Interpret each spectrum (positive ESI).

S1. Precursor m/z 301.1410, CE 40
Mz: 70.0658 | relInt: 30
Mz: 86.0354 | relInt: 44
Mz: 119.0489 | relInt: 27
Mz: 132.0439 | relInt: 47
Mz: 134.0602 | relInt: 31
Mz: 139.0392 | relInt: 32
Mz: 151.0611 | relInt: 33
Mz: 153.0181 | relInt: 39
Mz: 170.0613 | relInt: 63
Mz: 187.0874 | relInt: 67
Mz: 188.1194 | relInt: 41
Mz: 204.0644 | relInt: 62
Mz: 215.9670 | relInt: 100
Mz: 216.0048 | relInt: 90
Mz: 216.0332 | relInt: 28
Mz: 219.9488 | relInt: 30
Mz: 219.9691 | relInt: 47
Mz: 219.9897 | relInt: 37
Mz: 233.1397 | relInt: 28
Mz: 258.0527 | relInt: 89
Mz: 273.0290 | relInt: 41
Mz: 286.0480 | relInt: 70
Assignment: Low-mass fragments fit 70.0658 C4H8N+. Often a marker: 70.0658 (proline immonium); isomers are possible. Formula: undetermined. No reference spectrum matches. The spectrum may be mixed. It comes off at 5.0 min.

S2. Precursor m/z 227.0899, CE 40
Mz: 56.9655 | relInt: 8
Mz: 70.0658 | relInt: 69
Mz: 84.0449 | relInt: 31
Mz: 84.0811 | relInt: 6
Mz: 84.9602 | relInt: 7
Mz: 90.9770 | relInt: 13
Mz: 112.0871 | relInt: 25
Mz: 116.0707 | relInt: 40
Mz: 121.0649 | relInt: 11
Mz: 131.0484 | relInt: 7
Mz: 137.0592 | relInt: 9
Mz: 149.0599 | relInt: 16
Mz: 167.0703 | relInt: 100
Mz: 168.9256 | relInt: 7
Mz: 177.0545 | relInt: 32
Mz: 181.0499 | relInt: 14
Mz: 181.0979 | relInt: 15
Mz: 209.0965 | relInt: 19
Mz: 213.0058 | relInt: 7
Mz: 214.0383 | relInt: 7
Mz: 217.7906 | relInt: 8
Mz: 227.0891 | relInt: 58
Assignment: Mass differences fit C2H4O2 to 167.0703. Low-mass fragments fit 116.0707 C5H10NO2+, 112.0871 C5H10N3+, 84.0811 C5H10N+, 84.0449 C4H6NO+, 70.0658 C4H8N+. Often a marker: 84.0449 (glutamate or glutamine fragment), 70.0658 (proline immonium); isomers are possible. Formula: undetermined. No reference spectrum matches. The spectrum may be mixed. It comes off at 5.0 min.

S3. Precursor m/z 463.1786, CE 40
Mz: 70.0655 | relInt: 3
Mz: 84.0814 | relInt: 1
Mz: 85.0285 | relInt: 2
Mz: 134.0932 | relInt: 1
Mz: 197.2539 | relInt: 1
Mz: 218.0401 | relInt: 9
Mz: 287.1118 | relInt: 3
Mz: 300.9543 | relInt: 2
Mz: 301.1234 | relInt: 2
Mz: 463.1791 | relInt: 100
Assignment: Low-mass fragments fit 85.0285 C4H5O2+, 84.0814 C5H10N+, 70.0655 C4H8N+. Often a marker: 70.0655 (proline immonium); isomers are possible. Formula: undetermined. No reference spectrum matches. It comes off at 5.0 min.

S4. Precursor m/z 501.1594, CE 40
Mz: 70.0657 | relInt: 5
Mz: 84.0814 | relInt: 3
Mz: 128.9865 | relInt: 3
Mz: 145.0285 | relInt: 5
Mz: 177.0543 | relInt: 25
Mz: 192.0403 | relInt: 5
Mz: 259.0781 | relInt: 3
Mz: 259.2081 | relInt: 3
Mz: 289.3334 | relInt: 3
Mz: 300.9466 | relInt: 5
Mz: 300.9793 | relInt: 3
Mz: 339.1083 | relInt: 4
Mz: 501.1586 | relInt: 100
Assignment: Mass differences fit C6H10O5 to 339.1083, C12H20O10 to 177.0543. Low-mass fragments fit 84.0814 C5H10N+, 70.0657 C4H8N+. Often a marker: 70.0657 (proline immonium); isomers are possible. Formula: undetermined. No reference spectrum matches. It comes off at 5.0 min.

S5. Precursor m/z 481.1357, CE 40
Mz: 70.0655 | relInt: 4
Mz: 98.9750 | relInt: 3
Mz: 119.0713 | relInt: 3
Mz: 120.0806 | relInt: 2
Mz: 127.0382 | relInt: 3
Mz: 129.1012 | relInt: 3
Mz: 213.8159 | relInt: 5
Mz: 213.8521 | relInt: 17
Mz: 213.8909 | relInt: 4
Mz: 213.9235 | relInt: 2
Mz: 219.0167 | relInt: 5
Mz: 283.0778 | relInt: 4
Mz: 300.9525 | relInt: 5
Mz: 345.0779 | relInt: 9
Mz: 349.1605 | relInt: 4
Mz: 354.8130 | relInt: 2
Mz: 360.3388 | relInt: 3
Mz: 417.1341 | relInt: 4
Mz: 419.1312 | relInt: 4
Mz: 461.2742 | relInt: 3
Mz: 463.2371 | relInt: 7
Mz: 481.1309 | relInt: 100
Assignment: Low-mass fragments fit 120.0806 C8H10N+, 119.0713 C5H11O3+, 70.0655 C4H8N+. Often a marker: 70.0655 (proline immonium); isomers are possible. Formula: undetermined. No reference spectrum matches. It comes off at 5.0 min.

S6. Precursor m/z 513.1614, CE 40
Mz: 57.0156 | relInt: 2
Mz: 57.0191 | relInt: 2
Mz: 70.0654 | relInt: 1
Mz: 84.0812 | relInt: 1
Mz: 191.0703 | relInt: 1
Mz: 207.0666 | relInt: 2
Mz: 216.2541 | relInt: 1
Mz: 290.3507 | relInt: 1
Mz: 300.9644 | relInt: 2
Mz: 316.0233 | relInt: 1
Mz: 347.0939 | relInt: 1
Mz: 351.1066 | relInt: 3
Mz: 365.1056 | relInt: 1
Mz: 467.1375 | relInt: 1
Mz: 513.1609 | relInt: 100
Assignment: Low-mass fragments fit 84.0812 C5H10N+, 70.0654 C4H8N+. Often a marker: 84.0812 (lysine or pipecolate immonium), 70.0654 (proline immonium); isomers are possible. Formula: undetermined. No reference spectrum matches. It comes off at 5.0 min.

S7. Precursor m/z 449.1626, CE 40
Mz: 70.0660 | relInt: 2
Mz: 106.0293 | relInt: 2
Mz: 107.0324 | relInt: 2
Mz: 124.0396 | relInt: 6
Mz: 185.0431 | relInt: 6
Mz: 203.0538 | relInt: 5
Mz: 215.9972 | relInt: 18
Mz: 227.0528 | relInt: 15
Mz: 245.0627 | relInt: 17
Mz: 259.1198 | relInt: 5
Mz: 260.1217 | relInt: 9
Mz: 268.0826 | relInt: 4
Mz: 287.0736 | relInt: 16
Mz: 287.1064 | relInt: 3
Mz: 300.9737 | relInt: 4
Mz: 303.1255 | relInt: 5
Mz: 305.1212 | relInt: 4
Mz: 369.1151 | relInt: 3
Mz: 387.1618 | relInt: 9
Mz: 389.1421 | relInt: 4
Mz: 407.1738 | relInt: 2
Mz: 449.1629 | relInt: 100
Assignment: Low-mass fragments fit 124.0396 C6H6NO2+, 70.0660 C4H8N+. Formula: undetermined. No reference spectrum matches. The spectrum may be mixed. It comes off at 5.0 min.

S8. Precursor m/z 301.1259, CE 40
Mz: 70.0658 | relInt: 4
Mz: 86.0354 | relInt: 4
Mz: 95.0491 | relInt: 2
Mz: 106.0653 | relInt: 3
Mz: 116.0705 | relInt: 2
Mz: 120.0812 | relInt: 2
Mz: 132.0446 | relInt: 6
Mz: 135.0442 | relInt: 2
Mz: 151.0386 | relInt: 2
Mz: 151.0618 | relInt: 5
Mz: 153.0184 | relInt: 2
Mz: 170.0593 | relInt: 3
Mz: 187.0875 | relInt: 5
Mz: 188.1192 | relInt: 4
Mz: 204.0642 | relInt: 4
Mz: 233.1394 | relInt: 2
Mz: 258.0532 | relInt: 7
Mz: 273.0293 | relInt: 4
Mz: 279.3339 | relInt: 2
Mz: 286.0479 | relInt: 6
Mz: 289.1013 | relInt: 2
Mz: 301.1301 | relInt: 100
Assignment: Low-mass fragments fit 151.0618 C6H7N4O+, 120.0812 C8H10N+, 116.0705 C5H10NO2+, 106.0653 C7H8N+, 70.0658 C4H8N+. Often a marker: 120.0812 (phenylalanine immonium), 70.0658 (proline immonium); isomers are possible. Formula: undetermined. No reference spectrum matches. The spectrum may be mixed. It comes off at 5.0 min.

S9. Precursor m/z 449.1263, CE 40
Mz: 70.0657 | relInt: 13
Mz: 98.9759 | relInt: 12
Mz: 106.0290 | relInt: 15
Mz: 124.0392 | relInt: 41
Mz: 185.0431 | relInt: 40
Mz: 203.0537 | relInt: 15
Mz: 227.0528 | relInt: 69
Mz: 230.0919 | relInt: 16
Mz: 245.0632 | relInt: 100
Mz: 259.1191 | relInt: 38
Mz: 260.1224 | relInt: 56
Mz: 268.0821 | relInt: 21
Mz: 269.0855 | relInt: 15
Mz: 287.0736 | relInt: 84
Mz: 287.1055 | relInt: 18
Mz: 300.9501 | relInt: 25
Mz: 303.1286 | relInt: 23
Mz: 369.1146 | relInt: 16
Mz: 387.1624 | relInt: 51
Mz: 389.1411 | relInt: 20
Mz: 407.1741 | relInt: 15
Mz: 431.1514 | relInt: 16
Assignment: Mass differences fit C6H10O5 to 287.0736. Low-mass fragments fit 70.0657 C4H8N+. Formula: undetermined. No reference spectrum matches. The spectrum may be mixed. It comes off at 5.0 min.

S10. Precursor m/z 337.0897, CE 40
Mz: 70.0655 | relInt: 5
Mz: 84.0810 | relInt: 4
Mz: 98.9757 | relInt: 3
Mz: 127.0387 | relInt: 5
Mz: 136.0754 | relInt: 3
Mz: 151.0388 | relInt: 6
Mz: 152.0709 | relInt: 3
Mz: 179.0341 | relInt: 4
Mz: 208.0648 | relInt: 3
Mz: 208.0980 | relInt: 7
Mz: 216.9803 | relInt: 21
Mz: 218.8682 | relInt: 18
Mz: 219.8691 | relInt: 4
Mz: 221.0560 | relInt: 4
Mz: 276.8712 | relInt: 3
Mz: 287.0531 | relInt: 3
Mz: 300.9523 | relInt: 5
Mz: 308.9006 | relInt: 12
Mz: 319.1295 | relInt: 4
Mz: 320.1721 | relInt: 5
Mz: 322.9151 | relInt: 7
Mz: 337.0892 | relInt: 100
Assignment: Low-mass fragments fit 152.0709 C8H10NO2+, 84.0810 C5H10N+, 70.0655 C4H8N+. Often a marker: 84.0810 (lysine or pipecolate immonium), 70.0655 (proline immonium); isomers are possible. Formula: undetermined. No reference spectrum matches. It comes off at 5.0 min.

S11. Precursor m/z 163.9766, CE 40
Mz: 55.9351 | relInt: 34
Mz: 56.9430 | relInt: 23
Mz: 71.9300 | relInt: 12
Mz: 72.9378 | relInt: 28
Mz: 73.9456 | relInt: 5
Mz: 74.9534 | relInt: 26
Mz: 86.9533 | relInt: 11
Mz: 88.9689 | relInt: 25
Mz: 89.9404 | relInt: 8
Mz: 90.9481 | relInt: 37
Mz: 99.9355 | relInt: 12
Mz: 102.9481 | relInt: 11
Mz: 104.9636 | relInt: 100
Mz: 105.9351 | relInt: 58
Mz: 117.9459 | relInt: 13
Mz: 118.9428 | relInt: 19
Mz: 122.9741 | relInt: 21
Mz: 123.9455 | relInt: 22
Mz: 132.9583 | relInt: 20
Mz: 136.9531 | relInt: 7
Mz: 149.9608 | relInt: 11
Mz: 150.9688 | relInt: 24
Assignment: Reads as inorganic or metal-containing ion. Confidence 0.80. It comes off at 5.0 min.

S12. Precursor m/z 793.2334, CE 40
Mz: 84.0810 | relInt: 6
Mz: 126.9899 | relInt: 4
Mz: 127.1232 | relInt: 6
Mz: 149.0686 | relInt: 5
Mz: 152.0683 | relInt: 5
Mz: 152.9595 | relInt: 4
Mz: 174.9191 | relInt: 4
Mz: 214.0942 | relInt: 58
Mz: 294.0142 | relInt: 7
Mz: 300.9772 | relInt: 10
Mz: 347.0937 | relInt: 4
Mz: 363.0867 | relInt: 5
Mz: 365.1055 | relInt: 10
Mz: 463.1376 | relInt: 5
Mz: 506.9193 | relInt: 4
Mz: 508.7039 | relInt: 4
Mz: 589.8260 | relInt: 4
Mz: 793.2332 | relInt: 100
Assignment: Low-mass fragments fit 127.1232 C7H15N2+, 84.0810 C5H10N+. Formula: undetermined. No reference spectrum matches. It comes off at 5.1 min.

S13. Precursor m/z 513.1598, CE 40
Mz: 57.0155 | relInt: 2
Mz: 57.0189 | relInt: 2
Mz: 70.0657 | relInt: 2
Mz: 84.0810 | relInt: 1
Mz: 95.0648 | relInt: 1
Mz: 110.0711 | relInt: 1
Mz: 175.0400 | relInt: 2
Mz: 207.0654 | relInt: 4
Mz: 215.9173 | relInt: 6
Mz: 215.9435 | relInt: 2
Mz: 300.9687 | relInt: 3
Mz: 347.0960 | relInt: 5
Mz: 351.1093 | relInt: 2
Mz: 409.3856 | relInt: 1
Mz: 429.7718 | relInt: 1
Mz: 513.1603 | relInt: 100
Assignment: Mass differences fit C6H10O5 to 351.1093. Low-mass fragments fit 110.0711 C5H8N3+, 84.0810 C5H10N+, 70.0657 C4H8N+. Often a marker: 84.0810 (lysine or pipecolate immonium), 70.0657 (proline immonium); isomers are possible. Formula: undetermined. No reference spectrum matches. It comes off at 5.1 min.

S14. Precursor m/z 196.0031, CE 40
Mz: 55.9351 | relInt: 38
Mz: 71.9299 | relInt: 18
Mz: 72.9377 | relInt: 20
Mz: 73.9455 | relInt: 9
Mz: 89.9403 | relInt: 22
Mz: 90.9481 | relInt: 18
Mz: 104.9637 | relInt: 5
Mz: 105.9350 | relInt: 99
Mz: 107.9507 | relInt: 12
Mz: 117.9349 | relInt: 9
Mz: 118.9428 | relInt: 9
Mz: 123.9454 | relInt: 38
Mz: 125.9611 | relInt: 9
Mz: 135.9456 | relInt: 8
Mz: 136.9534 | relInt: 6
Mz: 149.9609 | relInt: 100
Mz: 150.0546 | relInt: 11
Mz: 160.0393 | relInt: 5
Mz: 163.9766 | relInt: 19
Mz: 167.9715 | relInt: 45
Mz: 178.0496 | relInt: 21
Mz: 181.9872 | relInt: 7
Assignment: Reads as inorganic or metal-containing ion. Confidence 0.80. It comes off at 5.1 min.

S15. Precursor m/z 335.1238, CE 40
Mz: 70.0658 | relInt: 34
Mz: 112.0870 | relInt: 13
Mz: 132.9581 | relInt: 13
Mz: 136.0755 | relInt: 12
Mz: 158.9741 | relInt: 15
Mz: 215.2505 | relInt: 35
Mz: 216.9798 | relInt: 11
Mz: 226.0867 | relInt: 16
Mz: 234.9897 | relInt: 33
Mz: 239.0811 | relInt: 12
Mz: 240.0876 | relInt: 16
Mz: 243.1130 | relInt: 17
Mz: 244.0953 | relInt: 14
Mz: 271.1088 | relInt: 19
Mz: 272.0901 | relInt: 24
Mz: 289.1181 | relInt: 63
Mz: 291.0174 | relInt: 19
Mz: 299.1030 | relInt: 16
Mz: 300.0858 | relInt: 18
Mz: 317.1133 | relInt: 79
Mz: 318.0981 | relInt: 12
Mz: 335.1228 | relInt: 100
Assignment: Likely formula C16H18N2O6 ([M+H]+, ion C16H19N2O6+). Confidence 0.77. It comes off at 5.1 min.
Peak assignments: 70.0658 C4H8N+ | 136.0755 C8H10NO+ | 226.0867 C14H12NO2+ | 239.0811 C14H11N2O2+ loss of C2H8O4 | 240.0876 C11H14NO5+ loss of C5H5NO | 243.1130 C14H15N2O2+ loss of C2H4O4 | 244.0953 C11H16O6+• | 271.1088 C15H15N2O3+ loss of CH2O2 + H2O | 289.1181 C15H17N2O4+ loss of CH2O2 | 299.1030 C16H15N2O4+ loss of 2 H2O | 317.1133 C16H17N2O5+ loss of H2O | 318.0981 C16H16NO6+ loss of NH3 | 335.1228 precursor

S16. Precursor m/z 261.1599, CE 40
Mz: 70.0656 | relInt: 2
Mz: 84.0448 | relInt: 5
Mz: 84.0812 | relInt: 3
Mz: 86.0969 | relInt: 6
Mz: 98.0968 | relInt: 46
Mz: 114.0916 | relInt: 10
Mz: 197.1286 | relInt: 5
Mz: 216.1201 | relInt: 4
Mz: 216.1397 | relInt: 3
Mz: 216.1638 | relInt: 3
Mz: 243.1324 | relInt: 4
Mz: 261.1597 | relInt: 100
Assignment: Likely formula C15H20N2O2 ([M+H]+, ion C15H21N2O2+). Confidence 0.73. The spectrum may be mixed. It comes off at 5.1 min.
Peak assignments: 70.0656 C4H8N+ | 84.0448 C4H6NO+ | 84.0812 C5H10N+ | 86.0969 C5H12N+ | 98.0968 C6H12N+ | 114.0916 C6H12NO+ | 197.1286 C10H17N2O2+ loss of C5H4 | 216.1397 C14H18NO+ loss of CH3NO | 261.1597 precursor
Ranked candidates for C15H20N2O2 [M+H]+: Baptifoline, O=c1cccc2n1CC1CC2CN2CCC(O)CC12: 0.07 | O=c1cccc2n1C(O)C1CC2CN2CCCCC12: 0.04 | not listed: 0.89

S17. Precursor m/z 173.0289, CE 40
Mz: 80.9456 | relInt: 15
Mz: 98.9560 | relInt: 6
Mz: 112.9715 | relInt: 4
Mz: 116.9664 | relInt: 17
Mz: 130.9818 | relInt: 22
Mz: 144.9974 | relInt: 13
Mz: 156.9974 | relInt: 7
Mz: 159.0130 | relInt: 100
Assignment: Probably not a sample metabolite as such: magnesium adduct ion, MgC4H6N4ONa+. Confidence 0.83. It comes off at 5.1 min.

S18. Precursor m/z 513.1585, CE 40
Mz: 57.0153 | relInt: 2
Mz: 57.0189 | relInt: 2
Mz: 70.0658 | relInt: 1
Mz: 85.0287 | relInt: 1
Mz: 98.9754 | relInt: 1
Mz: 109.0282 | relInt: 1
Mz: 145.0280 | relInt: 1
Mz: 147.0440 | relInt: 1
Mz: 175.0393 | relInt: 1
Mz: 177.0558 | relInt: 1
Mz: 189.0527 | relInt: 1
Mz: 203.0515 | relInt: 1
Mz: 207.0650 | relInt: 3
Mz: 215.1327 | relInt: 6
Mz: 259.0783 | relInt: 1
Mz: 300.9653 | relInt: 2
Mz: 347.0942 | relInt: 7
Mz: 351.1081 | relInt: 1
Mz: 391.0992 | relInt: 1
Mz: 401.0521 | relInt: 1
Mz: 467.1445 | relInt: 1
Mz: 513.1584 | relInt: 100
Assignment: Mass differences fit C6H10O5 to 351.1081, C12H20O10 to 189.0527. Low-mass fragments fit 85.0287 C4H5O2+, 70.0658 C4H8N+. Formula: undetermined. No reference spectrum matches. It comes off at 5.1 min.

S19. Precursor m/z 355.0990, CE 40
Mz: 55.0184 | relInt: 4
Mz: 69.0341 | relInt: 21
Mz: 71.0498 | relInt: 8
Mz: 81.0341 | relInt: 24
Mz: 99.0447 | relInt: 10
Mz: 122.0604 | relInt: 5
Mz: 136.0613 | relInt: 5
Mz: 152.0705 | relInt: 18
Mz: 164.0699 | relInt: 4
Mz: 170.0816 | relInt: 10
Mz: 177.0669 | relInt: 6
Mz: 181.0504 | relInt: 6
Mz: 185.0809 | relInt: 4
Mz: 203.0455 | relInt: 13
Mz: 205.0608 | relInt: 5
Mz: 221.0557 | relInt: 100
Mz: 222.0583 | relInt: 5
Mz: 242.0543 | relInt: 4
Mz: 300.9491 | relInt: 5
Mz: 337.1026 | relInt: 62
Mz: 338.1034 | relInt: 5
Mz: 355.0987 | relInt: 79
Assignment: Low-mass fragments fit 122.0604 C7H8NO+, 99.0447 C5H7O2+, 81.0341 C5H5O+, 71.0498 C4H7O+, 69.0341 C4H5O+. Formula: undetermined. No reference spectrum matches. The spectrum may be mixed. It comes off at 5.1 min.

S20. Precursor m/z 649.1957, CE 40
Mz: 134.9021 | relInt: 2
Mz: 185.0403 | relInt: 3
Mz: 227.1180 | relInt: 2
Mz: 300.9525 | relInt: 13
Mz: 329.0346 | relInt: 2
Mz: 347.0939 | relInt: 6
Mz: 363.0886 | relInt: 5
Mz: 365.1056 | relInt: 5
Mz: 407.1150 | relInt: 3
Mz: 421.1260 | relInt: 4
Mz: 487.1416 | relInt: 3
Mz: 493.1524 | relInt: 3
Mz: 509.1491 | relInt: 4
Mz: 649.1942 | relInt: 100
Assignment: Tentatively COc1cc(OC2OC(COC3OC(COC4OC(CO)C(O)C(O)C4O)C(O)C(O)C3O)C(O)C(O)C2O)ccc1O or a related isomer (C25H38O18, [M+Na]+). Confidence 0.51. It comes off at 5.1 min.
Peak assignments: 300.9525 C2H5O17+ | 347.0939 C21H15O5+ | 365.1056 C12H22NaO11+ | 487.1416 C19H28NaO13+ | 493.1524 C18H30NaO14+ | 649.1942 precursor

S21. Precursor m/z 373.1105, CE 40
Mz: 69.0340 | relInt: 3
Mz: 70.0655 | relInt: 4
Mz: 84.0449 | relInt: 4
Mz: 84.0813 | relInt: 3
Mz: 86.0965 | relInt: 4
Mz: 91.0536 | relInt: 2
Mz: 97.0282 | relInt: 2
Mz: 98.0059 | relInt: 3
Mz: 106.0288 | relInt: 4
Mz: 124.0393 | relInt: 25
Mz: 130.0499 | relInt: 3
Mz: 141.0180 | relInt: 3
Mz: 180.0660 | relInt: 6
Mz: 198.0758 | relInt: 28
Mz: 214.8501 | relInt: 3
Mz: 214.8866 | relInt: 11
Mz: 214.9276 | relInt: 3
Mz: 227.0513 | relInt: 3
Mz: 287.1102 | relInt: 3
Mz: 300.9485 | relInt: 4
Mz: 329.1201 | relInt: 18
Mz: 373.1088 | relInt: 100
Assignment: Low-mass fragments fit 130.0499 C5H8NO3+, 86.0965 C5H12N+, 84.0813 C5H10N+, 84.0449 C4H6NO+, 70.0655 C4H8N+, 69.0340 C4H5O+. Formula: undetermined. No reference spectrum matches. It comes off at 5.1 min.

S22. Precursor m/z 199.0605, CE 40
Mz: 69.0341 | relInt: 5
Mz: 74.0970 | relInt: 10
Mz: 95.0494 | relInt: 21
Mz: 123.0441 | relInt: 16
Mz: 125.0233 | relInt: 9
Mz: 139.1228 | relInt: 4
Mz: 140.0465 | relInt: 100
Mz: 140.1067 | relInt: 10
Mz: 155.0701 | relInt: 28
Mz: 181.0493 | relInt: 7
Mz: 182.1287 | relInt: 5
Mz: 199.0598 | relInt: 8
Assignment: [M+H]+ of C9H10O5, probably Syringic acid, COc1cc(C(=O)O)cc(OC)c1O. Likely class: Benzene and substituted derivatives. Confidence 0.79. It comes off at 5.1 min.
Peak assignments: 69.0341 C4H5O+ | 95.0494 C6H7O+ | 123.0441 C7H7O2+ loss of C2H4O3 | 125.0233 C6H5O3+ loss of C3H6O2 | 140.0465 C7H8O3+• | 155.0701 C8H11O3+ loss of CO2 | 181.0493 C9H9O4+ loss of H2O | 199.0598 precursor
Ranked candidates for C9H10O5 [M+H]+: Syringic acid, COc1cc(C(=O)O)cc(OC)c1O: 0.79 | not listed: 0.21

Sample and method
Organism or sample type: Triticum aestivum
Mass spectrometer: Thermo Q Exactive HF-X Orbitrap
Run details: extract: 80% methanol; material: grain; strain: Zhengmai 7698; method: positive polarity, C18; chromatography: Reversed phase; Thermo Hypersil GOLD C18 (100 x 2.1mm, 1.9um); cultivar: ZM7698
Study: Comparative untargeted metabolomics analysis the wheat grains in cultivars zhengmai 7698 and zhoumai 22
